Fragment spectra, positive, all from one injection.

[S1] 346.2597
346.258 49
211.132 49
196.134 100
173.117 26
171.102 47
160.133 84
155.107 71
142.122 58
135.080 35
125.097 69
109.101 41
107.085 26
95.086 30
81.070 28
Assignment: Ion C18H36NO5+, likely [M+H]+ of C18H35NO5; structure open. Elutes at 4.6 min.
Fragment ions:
81.070 = C6H9+
95.086 = C7H11+
107.085 = C8H11+
109.101 = C8H13+
135.080 = C9H11O+
142.122 = C8H16NO+
155.107 = C9H15O2+
160.133 = C8H18NO2+
171.102 = C9H15O3+
173.117 = C9H17O3+
346.258 = precursor

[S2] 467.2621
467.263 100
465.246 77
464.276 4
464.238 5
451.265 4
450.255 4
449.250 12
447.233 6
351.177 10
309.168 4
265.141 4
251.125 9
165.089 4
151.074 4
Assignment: Ion formula probably C23H40NaO8+. This spectrum alone may not be enough to confirm it. Elutes at 4.6 min.

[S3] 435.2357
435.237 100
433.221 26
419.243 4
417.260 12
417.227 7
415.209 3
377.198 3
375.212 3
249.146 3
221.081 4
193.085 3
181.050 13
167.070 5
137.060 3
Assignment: Ion formula probably C22H36NaO7+. This scan alone may not settle the call. Elutes at 4.6 min.

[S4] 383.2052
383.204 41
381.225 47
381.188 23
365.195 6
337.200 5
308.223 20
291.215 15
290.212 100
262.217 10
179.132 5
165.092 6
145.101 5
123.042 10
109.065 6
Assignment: Ion formula probably C18H32NaO7+. This scan alone may not settle the call. Elutes at 4.6 min.

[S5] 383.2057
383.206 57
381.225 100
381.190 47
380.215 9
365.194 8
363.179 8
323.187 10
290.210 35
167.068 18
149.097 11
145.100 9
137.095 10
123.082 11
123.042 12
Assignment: Ion formula probably C18H32NaO7+. This scan alone may not settle the call. Elutes at 4.6 min.

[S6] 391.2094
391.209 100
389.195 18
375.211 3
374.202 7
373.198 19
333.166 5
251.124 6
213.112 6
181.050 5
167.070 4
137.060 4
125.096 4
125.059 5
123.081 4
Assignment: Ion formula probably C20H32NaO6+. Elutes at 4.7 min.
Fragment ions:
123.081 = C8H11O+
125.059 = C7H9O2+
137.060 = C8H9O2+
181.050 = C9H9O4+
251.124 = C12H20NaO4+
333.166 = C17H26NaO5+ (loss of C3H6O)
373.198 = C20H30NaO5+ (loss of H2O)
391.209 = precursor

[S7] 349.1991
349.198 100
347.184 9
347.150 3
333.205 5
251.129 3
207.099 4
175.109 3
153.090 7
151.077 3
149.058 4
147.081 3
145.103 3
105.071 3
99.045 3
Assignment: Tentative formulas, best first: C15H29N2O7+, score 0.21. Elutes at 4.7 min.

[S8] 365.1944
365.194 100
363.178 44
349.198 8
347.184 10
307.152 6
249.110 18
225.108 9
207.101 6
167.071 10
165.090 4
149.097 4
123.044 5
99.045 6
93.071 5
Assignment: Ion C18H30NaO6+, likely [M+Na]+ of C18H30O6; structure open. Elutes at 4.7 min.
Fragment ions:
93.071 = C7H9+
99.045 = C5H7O2+
123.044 = C7H7O2+
149.097 = C10H13O+
167.071 = C9H11O3+
225.108 = C10H18NaO4+
249.110 = C12H18NaO4+
347.184 = C18H28NaO5+ (loss of H2O)
365.194 = precursor

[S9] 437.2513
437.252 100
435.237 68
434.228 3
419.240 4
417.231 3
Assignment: Ion formula probably C22H38NaO7+. Elutes at 4.7 min.

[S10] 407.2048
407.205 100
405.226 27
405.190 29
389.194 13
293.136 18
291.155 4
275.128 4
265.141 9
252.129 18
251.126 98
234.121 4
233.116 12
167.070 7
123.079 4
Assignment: Ion formula probably C20H32NaO7+. Elutes at 4.7 min.
Fragment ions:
291.155 = C15H24NaO4+
389.194 = C20H30NaO6+ (loss of H2O)
407.205 = precursor

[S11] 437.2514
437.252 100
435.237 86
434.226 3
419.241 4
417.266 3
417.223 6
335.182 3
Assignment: Tentative formulas, best first: C19H37N2O9+, score 0.18. Elutes at 4.8 min.

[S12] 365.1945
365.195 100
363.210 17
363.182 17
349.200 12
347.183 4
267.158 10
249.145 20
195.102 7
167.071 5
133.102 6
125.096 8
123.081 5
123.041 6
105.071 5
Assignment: Ion C18H30NaO6+, likely [M+Na]+ of C18H30O6; structure open. This scan alone may not settle the call. Elutes at 4.8 min.
Fragment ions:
105.071 = C8H9+
123.041 = C5H8NaO2+
123.081 = C8H11O+
133.102 = C10H13+
167.071 = C9H11O3+
195.102 = C11H15O3+
249.145 = C13H22NaO3+
347.183 = C18H28NaO5+ (loss of H2O)
365.195 = precursor

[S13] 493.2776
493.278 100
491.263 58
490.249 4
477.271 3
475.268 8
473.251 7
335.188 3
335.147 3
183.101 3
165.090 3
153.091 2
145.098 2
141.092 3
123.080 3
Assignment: Tentative formulas, best first: C22H41N2O10+, score 0.26; C25H42NaO8+, score 0.24. Mass differences fit H2O to 475.268. Elutes at 4.8 min.

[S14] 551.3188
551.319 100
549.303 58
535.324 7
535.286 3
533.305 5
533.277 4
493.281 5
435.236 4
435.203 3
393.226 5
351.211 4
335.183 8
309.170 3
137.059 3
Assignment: Tentative formulas, best first: C34H47O4S+, score 0.12. Elutes at 4.9 min.

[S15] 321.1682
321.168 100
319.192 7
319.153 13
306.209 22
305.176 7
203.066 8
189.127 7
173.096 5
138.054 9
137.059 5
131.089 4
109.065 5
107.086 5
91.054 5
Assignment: Ion formula probably C16H26NaO5+. This scan alone may not settle the call. Elutes at 4.9 min.
Fragment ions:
91.054 = C7H7+
107.086 = C8H11+
109.065 = C7H9O+
173.096 = C12H13O+
203.066 = C10H12NaO3+
321.168 = precursor

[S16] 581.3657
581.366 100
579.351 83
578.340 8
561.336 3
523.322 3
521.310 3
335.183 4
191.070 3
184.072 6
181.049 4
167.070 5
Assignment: Tentative formulas, best first: C32H53O9+, score 0.12. Elutes at 4.9 min.

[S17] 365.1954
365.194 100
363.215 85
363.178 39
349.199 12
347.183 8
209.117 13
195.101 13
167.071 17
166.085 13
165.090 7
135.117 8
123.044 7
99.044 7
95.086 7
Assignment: Ion formula probably C18H30NaO6+. This scan alone may not settle the call. Elutes at 4.9 min.

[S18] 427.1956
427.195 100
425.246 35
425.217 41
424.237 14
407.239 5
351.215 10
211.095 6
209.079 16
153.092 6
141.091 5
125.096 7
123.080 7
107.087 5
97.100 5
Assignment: By mass alone: 107.087 C8H11+, 97.100 C7H13+. Elutes at 4.9 min.

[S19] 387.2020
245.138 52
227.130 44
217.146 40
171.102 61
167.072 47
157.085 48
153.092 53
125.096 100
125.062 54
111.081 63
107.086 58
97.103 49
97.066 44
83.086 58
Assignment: Tentative formulas, best first: C20H27N4O4+, score 0.21. By mass alone: 107.086 C8H11+, 97.103 C7H13+, 83.086 C6H11+. Elutes at 5.0 min.

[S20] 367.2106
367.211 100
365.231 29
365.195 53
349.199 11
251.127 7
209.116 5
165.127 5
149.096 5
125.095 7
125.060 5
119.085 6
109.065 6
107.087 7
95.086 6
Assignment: Ion formula C18H32NaO6+; adduct and structure open. This scan alone may not settle the call. Elutes at 5.0 min.

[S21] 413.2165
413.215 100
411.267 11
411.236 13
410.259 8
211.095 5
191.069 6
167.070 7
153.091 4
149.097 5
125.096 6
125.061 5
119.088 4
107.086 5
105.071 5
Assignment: By mass alone: 107.086 C8H11+. Elutes at 5.0 min.

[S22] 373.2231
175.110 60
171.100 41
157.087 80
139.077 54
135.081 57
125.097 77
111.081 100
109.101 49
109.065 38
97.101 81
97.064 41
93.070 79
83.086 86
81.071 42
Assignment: Tentative formulas, best first: C19H33O7+, score 0.62. The first would be C19H32O7 as [M+H]+. Under C19H33O7+: assigned ions: 175.110 C12H15O+, 171.100 C9H15O3+, 157.087 C8H13O3+, 139.077 C8H11O2+, 135.081 C9H11O+, 111.081 C7H11O+, 109.101 C8H13+, 109.065 C7H9O+, 97.101 C7H13+, 97.064 C6H9O+, 93.070 C7H9+, 83.086 C6H11+, 81.071 C6H9+. Elutes at 5.0 min.

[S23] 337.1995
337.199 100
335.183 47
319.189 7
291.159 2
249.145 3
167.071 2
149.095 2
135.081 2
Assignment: Ion C17H30NaO5+, likely [M+Na]+ of C17H30O5; structure open. Elutes at 5.0 min.

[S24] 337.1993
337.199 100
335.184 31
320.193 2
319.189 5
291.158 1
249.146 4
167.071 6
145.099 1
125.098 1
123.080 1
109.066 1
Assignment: Ion C17H30NaO5+, likely [M+Na]+ of C17H30O5; structure open. Elutes at 5.0 min.

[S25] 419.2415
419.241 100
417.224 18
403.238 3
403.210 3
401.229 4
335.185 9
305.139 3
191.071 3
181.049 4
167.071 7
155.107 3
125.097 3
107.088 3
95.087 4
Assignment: Ion formula probably C22H36NaO6+. This scan alone may not settle the call. Elutes at 5.1 min.
Fragment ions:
95.087 = C7H11+
155.107 = C9H15O2+
167.071 = C9H11O3+
191.071 = C11H11O3+
305.139 = C15H22NaO5+
401.229 = C22H34NaO5+ (loss of H2O)
403.210 = C21H32NaO6+ (loss of CH4)
419.241 = precursor

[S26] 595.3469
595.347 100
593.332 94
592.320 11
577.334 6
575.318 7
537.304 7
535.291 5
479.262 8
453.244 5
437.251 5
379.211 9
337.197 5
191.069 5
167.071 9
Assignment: Ion formula probably C30H52NaO10+. Elutes at 5.1 min.

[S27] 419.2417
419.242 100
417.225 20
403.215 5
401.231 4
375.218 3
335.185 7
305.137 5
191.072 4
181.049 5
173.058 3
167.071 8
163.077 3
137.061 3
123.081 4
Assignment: Ion formula probably C22H36NaO6+. This scan alone may not settle the call. Elutes at 5.1 min.
Fragment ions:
123.081 = C8H11O+
137.061 = C8H9O2+
163.077 = C10H11O2+
167.071 = C9H11O3+
191.072 = C11H11O3+
305.137 = C15H22NaO5+
401.231 = C22H34NaO5+ (loss of H2O)
419.242 = precursor

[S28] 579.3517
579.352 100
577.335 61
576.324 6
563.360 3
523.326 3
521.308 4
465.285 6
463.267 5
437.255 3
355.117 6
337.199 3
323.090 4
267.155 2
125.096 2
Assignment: Ion formula probably C30H52NaO9+. Elutes at 5.1 min.

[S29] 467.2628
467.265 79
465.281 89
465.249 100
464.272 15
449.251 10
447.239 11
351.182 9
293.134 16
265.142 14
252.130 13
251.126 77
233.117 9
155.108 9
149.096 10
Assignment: Ion C23H40NaO8+, likely [M+Na]+ of C23H40O8; structure open. Elutes at 5.1 min.

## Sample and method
Source: Homo sapiens
Mass spectrometer: maXis
Study design: Human fecal samples analysed by untargeted LC-MS metabolomics.
Preparation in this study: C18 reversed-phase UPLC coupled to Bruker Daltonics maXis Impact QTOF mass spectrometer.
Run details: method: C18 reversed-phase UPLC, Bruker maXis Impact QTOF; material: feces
Title: ONR - Human- QTOF
Accession: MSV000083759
